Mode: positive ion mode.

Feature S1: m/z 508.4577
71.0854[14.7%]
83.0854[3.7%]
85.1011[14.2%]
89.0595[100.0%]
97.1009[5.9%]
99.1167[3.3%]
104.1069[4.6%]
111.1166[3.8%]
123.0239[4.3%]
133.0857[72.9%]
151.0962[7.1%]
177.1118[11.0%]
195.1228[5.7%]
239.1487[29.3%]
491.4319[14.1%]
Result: Tentatively 2-[2-[2-[2-(2-octadecoxyethoxy)ethoxy]ethoxy]ethoxy]ethanol, CCCCCCCCCCCCCCCCCCOCCOCCOCCOCCOCCO or a related isomer (C28H58O6, [M+NH4]+). Likely class: Organooxygen compounds. RT = 1218 s.
Possible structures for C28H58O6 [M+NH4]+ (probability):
- 2-[2-[2-[2-(2-octadecoxyethoxy)ethoxy]ethoxy]ethoxy]ethanol, CCCCCCCCCCCCCCCCCCOCCOCCOCCOCCOCCO: 59%
- not listed: 41%
Peak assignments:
- m/z 71.0854 C5H11+
- m/z 85.1011 C6H13+
- m/z 97.1009 C7H13+
- m/z 151.0962 C6H15O4+
- m/z 195.1228 C8H19O5+
- m/z 239.1487 C10H23O6+

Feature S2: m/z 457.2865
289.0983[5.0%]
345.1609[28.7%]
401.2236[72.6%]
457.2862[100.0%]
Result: C28H42O3P+; most likely C28H41O3P as [M+H]+. No structure assigned. RT = 1219 s.
Possible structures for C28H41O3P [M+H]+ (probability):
- CC(C)(C)c1cc(C(C)(C)C)c2op(O)oc3c(C(C)(C)C)cc(C(C)(C)C)cc3c2c1: 27%
- not listed: 73%
Peak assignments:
- m/z 289.0983 C16H18O3P+
- m/z 345.1609 C20H26O3P+
- m/z 401.2236 C24H34O3P+
- m/z 457.2862 C28H42O3P+ (precursor)

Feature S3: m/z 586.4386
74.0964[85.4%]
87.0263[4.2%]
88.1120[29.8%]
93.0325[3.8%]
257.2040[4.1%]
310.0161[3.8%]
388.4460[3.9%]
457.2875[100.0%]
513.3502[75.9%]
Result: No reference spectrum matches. No confident formula. Small ions: 88.1120 C5H14N+, 74.0964 C4H12N+. RT = 1219 s

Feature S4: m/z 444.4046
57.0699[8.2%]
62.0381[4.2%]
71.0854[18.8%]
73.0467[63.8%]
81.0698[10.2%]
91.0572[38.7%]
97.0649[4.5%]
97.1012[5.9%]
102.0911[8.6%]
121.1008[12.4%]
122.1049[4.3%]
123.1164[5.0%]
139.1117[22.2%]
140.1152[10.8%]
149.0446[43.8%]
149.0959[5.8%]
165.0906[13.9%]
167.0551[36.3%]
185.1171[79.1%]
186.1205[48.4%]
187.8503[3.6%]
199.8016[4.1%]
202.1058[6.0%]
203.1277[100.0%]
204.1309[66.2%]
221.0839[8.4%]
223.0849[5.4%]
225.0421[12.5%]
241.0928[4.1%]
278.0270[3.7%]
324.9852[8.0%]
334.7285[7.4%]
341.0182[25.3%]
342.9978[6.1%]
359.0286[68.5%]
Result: C26H54NO4+; most likely C26H50O4 as [M+NH4]+. No structure assigned. Some main peaks are unassigned, so the spectrum may be mixed. RT = 1219 s

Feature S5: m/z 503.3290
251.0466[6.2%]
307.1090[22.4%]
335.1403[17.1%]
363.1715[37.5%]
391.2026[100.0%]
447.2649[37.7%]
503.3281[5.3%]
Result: Tentatively bis(2,4-ditert-butylphenyl) ethyl phosphate, CCOP(=O)(Oc1ccc(C(C)(C)C)cc1C(C)(C)C)Oc1ccc(C(C)(C)C)cc1C(C)(C)C (C30H47O4P, [M+H]+). Likely class: Organic phosphoric acids and derivatives. RT = 1220 s.
Possible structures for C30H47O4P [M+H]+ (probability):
- bis(2,4-ditert-butylphenyl) ethyl phosphate, CCOP(=O)(Oc1ccc(C(C)(C)C)cc1C(C)(C)C)Oc1ccc(C(C)(C)C)cc1C(C)(C)C: 65%
- not listed: 35%
Peak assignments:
- m/z 251.0466 C12H12O4P+
- m/z 307.1090 C16H20O4P+
- m/z 335.1403 C18H24O4P+
- m/z 363.1715 C20H28O4P+
- m/z 391.2026 C22H32O4P+
- m/z 447.2649 C26H40O4P+
- m/z 503.3281 C30H48O4P+ (precursor)

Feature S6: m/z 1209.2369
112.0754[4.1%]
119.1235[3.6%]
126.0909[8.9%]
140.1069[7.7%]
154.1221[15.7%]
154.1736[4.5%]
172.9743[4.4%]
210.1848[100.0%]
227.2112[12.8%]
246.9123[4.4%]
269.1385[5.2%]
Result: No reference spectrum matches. No confident formula. Small ions: 154.1221 C9H16NO+, 140.1069 C8H14NO+, 126.0909 C7H12NO+. RT = 1220 s

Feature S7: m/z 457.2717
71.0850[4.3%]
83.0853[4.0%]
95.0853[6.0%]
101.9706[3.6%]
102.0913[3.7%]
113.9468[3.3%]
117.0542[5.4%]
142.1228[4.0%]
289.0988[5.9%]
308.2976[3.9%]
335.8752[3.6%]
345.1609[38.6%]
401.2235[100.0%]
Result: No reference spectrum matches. No confident formula. Small ions: 117.0542 C5H9O3+, 95.0853 C7H11+. RT = 1221 s

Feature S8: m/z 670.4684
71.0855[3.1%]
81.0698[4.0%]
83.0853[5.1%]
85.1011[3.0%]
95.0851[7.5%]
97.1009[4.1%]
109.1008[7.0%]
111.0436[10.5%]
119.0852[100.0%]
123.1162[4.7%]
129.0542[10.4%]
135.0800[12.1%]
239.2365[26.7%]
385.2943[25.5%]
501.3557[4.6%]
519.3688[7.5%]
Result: C40H64NO7+; most likely C40H60O7 as [M+NH4]+. No structure assigned. RT = 1222 s.
Peak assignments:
- m/z 83.0853 C6H11+
- m/z 95.0851 C7H11+
- m/z 97.1009 C7H13+
- m/z 109.1008 C8H13+
- m/z 111.0436 C6H7O2+
- m/z 119.0852 C9H11+
- m/z 123.1162 C9H15+
- m/z 129.0542 C6H9O3+
- m/z 135.0800 C9H11O+
- m/z 239.2365 C16H31O+
- m/z 385.2943 C22H41O5+
- m/z 501.3557 C31H49O5+

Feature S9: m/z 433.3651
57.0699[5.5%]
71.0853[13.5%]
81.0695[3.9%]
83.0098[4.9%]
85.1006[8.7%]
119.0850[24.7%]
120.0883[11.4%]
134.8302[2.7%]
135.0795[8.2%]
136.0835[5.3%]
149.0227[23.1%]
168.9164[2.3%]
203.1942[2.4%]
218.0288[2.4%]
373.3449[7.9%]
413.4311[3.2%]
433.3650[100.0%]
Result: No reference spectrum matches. Tentative formulas, best first: C26H50NaO3+ (score 0.13, explains 68%). Small ions: 119.0850 C9H11+, 85.1006 C6H13+, 81.0695 C6H9+, 71.0853 C5H11+, 57.0699 C4H9+. RT = 1222 s

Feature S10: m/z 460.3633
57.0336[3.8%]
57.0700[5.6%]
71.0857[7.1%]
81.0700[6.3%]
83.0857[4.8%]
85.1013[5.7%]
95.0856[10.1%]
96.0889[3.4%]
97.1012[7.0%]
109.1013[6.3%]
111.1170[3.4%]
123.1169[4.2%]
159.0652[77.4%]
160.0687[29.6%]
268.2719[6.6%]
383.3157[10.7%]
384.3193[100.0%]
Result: Composition C25H50NO6+; not identified further. Some main peaks are unassigned, so the spectrum may be mixed. RT = 1222 s

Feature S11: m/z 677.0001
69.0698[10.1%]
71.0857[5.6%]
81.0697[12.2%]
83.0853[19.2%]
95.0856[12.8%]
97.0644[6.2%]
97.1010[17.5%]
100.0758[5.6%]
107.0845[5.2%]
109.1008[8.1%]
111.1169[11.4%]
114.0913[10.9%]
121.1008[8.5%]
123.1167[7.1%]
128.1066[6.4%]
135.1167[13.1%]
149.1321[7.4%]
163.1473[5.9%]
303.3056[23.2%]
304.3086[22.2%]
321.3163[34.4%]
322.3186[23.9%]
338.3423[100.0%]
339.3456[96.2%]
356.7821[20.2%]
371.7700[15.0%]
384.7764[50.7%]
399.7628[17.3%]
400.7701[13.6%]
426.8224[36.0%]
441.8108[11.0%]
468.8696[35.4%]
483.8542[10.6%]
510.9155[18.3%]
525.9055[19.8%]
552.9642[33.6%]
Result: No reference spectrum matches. No confident formula. Small ions: 163.1473 C12H19+, 149.1321 C11H17+, 135.1167 C10H15+, 128.1066 C7H14NO+, 123.1167 C9H15+, 121.1008 C9H13+, 114.0913 C6H12NO+, 111.1169 C8H15+, 109.1008 C8H13+, 100.0758 C5H10NO+, 97.1010 C7H13+, 97.0644 C6H9O+, 95.0856 C7H11+, 83.0853 C6H11+, 81.0697 C6H9+, 71.0857 C5H11+, 69.0698 C5H9+. RT = 1222 s

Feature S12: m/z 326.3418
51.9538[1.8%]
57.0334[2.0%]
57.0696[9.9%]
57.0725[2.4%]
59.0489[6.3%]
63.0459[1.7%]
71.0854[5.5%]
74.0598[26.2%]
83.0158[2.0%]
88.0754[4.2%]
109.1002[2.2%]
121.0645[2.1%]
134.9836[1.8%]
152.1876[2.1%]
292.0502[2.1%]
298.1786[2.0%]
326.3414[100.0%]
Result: Ion formula probably C21H44NO+. RT = 1223 s.
Possible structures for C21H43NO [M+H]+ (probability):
- henicosanamide, CCCCCCCCCCCCCCCCCCCCC(N)=O: 13%
- not listed: 87%
Peak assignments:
- m/z 57.0334 C3H5O+
- m/z 57.0696 C4H9+
- m/z 59.0489 C3H7O+
- m/z 71.0854 C5H11+
- m/z 74.0598 C3H8NO+
- m/z 88.0754 C4H10NO+
- m/z 109.1002 C8H13+
- m/z 326.3414 C21H44NO+ (precursor)

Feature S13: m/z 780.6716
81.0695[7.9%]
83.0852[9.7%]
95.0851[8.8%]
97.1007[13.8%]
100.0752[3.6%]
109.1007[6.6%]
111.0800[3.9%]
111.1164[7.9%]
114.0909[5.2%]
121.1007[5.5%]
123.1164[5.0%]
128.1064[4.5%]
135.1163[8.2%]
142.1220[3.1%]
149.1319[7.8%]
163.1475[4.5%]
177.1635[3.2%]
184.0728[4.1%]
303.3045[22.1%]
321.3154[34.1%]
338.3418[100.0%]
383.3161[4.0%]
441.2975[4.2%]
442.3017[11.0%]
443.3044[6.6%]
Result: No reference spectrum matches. No confident formula. Small ions: 149.1319 C11H17+, 135.1163 C10H15+, 123.1164 C9H15+, 121.1007 C9H13+, 114.0909 C6H12NO+, 111.1164 C8H15+, 109.1007 C8H13+, 97.1007 C7H13+, 95.0851 C7H11+, 83.0852 C6H11+, 81.0695 C6H9+. RT = 1224 s

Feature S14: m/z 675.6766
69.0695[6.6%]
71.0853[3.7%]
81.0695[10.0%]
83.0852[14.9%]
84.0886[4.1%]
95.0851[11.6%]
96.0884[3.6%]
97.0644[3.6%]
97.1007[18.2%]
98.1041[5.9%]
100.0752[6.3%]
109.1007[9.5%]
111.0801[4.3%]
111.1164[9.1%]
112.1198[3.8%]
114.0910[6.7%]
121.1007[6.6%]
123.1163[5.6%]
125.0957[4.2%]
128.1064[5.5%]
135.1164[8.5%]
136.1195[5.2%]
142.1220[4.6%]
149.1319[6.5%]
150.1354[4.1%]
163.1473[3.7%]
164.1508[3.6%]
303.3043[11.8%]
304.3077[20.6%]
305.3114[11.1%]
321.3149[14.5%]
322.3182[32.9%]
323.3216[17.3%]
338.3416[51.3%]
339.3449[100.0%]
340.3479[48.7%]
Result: Composition C44H87N2O2+; not identified further. Some main peaks are unassigned, so the spectrum may be mixed. RT = 1225 s

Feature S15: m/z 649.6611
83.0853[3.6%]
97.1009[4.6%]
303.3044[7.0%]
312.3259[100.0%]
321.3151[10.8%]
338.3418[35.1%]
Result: Ion formula probably C42H85N2O2+. RT = 1225 s.
Peak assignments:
- m/z 97.1009 C7H13+
- m/z 303.3044 C22H39+
- m/z 312.3259 C20H42NO+
- m/z 321.3151 C22H41O+
- m/z 338.3418 C22H44NO+

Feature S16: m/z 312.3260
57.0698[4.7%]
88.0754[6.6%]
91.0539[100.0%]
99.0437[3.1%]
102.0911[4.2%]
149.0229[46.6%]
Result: Ion formula probably C20H42NO+. RT = 1226 s

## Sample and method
Sample origin: Homo sapiens
MS platform: Orbitrap Eclipse
Sample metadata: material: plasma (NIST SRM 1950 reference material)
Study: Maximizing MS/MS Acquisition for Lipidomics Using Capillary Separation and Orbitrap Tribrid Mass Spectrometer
Tags: lipidomics, nanoLC, tribrid instrument
Accession: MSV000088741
